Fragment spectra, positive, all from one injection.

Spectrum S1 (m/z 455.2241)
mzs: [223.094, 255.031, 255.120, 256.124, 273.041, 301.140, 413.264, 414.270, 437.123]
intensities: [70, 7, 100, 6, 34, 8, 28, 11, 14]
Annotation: Tentative composition C21H36NaO9+. Estimated probability 0.51. RT = 1.4 min

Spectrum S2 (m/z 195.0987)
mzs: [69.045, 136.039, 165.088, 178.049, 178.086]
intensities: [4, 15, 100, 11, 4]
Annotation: Tentative composition C9H16NaO3+. This scan alone may not settle the call. Estimated probability 0.76. RT = 1.4 min

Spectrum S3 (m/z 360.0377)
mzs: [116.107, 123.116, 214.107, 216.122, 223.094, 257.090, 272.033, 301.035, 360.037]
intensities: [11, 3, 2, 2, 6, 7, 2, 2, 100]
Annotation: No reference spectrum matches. No confident formula. Fragments with one fitting formula: 123.116 C9H15+, 116.107 C6H14NO+. RT = 1.5 min

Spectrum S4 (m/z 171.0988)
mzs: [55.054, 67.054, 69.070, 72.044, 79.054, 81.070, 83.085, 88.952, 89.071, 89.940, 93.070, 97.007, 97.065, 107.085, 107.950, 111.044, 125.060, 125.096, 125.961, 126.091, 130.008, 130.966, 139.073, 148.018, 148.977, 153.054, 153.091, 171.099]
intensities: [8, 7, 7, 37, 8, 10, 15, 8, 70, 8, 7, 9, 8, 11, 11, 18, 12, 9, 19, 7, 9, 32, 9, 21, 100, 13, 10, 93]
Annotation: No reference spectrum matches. No confident formula. Fragments with one fitting formula: 125.060 C7H9O2+, 111.044 C6H7O2+, 97.065 C6H9O+. RT = 1.5 min

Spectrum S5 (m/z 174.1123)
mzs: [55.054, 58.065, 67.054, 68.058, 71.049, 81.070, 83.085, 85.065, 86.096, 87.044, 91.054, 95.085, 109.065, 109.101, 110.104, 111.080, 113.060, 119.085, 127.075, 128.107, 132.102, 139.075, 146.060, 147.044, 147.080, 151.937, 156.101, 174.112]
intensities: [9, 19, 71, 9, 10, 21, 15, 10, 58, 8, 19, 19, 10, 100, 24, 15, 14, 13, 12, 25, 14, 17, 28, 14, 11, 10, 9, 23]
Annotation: Ion formula C8H16NO3+; adduct and structure open. Estimated probability 0.99. RT = 1.5 min

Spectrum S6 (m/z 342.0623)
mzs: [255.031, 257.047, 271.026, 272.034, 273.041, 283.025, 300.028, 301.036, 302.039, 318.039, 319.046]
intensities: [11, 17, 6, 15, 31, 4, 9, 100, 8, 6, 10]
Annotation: Probably not a sample metabolite as such: iron adduct ion, FeC13H20NO6+. Estimated probability 0.64. RT = 1.5 min

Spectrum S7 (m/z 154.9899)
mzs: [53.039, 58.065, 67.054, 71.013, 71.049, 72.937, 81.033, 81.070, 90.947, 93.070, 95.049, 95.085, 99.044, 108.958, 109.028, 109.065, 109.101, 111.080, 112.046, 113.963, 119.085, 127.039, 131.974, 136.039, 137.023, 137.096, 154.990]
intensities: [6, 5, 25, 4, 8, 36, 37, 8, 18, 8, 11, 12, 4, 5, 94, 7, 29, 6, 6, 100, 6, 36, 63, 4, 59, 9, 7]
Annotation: Probably not a sample metabolite as such: iron adduct ion, FeC4H7N2O+. Estimated probability 0.93. RT = 1.5 min

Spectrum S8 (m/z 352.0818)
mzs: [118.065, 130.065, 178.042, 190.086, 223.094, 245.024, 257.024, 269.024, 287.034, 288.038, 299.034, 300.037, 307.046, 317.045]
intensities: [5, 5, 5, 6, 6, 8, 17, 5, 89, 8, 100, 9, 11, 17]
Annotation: Tentatively CC(=O)Nc1ccc(C(O)C(CO)NC(=O)C(Cl)Cl)cc1 (C13H16Cl2N2O4, [M+NH4]+). Likely class: Benzene and substituted derivatives. Estimated probability 0.67. RT = 1.5 min.
Possible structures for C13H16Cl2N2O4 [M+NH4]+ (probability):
- CC(=O)Nc1ccc(C(O)C(CO)NC(=O)C(Cl)Cl)cc1 (0.67)
- CC(=O)Nc1cccc(C(O)C(CO)NC(=O)C(Cl)Cl)c1 (in silico) (0.03)
- other (0.30)

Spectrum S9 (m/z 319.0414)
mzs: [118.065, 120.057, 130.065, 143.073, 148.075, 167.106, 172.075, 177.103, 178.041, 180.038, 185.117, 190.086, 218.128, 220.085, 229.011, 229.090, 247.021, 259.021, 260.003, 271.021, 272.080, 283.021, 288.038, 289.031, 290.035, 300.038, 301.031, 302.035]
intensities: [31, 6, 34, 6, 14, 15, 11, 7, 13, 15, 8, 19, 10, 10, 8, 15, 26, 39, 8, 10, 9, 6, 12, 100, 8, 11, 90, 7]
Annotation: Likely metal adduct ion. Estimated probability 0.62. RT = 1.5 min

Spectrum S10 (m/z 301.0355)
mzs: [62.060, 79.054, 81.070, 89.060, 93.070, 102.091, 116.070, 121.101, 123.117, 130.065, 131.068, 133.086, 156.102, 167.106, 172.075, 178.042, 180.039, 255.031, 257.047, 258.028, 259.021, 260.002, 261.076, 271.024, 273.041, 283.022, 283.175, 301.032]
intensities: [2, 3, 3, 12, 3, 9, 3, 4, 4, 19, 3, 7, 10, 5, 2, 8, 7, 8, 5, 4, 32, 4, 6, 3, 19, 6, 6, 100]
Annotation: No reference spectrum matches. No confident formula. Mass differences fit CO to 273.041, CO2 to 257.047, CH2O2 to 255.031. Fragments with one fitting formula: 130.065 C9H8N+, 93.070 C7H9+, 89.060 C4H9O2+. RT = 1.5 min

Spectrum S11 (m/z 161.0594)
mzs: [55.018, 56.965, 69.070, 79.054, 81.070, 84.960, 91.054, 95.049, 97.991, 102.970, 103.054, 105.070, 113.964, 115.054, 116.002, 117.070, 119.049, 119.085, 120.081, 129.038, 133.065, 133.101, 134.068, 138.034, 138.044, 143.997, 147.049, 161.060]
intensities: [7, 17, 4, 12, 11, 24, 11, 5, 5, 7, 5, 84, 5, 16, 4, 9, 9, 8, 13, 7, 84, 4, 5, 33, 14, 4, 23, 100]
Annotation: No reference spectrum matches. No confident formula. Mass differences fit CO to 133.065, C2H2O to 119.049, CO2 to 117.070, CH2O2 to 115.054. Fragments with one fitting formula: 115.054 C9H7+, 105.070 C8H9+, 79.054 C6H7+. RT = 1.5 min

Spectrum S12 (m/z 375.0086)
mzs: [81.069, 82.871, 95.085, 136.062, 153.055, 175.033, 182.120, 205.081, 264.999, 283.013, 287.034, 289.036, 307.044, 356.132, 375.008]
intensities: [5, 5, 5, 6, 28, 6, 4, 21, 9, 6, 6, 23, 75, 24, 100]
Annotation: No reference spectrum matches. No confident formula. Fragments with one fitting formula: 153.055 C8H9O3+, 136.062 C5H6N5+, 81.069 C6H9+. RT = 1.5 min

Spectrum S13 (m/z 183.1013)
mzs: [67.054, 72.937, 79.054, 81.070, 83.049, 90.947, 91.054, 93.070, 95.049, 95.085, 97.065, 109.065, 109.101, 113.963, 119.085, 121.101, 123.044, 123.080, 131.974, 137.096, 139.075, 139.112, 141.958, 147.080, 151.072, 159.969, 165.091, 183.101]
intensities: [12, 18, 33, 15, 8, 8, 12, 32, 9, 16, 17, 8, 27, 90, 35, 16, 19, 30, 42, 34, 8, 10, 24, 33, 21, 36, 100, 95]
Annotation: Likely formula C10H14O3 ([M+H]+, ion C10H15O3+). Estimated probability 0.80. RT = 1.5 min

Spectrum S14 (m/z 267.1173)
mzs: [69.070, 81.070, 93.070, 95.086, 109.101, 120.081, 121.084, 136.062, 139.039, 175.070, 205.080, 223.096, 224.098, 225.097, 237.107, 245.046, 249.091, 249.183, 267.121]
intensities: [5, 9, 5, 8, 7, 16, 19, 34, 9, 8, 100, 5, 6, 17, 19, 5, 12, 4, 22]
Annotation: Likely formula C8H16N6O3 ([M+Na]+, ion C8H16N6NaO3+). This scan alone may not settle the call. Estimated probability 0.73. RT = 1.6 min.
Possible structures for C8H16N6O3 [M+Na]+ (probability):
- COCN(COC)c1nc(N)nc(NCO)n1 (0.34)
- COCNc1nc(NCO)nc(NCOC)n1 (0.07)
- COCNc1nc(N)nc(N(CO)COC)n1 (0.04)
- other (0.55)

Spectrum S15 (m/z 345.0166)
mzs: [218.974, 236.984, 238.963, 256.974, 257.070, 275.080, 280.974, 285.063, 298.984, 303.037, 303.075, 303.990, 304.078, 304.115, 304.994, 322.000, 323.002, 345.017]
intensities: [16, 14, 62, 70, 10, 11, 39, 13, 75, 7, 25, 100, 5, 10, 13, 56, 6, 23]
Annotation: Likely inorganic or metal-containing ion. Estimated probability 0.80. RT = 1.6 min

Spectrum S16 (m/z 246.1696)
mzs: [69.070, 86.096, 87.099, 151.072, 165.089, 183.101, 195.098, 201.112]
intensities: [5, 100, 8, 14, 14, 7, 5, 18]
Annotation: Tentative composition C12H24NO4+. This scan alone may not settle the call. Estimated probability 0.85. RT = 1.6 min

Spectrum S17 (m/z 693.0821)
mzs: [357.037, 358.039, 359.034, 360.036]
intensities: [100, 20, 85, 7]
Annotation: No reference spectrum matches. Ranked ion formulas (unconfirmed): C31H21N2O17+ 0.09. RT = 1.6 min

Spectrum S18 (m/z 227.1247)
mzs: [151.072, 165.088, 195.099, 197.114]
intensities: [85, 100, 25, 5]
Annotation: Tentative composition C8H15N6O2+. Another ion of the same compound would help confirm this. Estimated probability 0.61. RT = 1.6 min

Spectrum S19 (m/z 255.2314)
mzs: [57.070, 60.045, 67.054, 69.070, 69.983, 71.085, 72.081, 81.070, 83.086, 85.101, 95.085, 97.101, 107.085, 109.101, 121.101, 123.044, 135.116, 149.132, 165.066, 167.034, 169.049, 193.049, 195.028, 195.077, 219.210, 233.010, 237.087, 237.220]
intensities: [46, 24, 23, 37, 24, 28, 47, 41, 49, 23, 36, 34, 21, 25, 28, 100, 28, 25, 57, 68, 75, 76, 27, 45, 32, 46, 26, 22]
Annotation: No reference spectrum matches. No confident formula. Mass differences fit H2O to 237.220, 2 H2O to 219.210. Fragments with one fitting formula: 83.086 C6H11+, 81.070 C6H9+, 57.070 C4H9+. RT = 1.6 min

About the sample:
Organism or sample type: Alternaria
MS platform: Q Exactive
Study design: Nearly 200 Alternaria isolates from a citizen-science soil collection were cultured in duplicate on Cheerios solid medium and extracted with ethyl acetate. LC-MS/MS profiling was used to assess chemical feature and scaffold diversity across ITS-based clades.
Extract: ethyl acetate
Material: fungal culture extract
Method: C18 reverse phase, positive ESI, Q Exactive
Time: 3 weeks
Dataset: Chemical and Genetic Fungal Diversity
Repository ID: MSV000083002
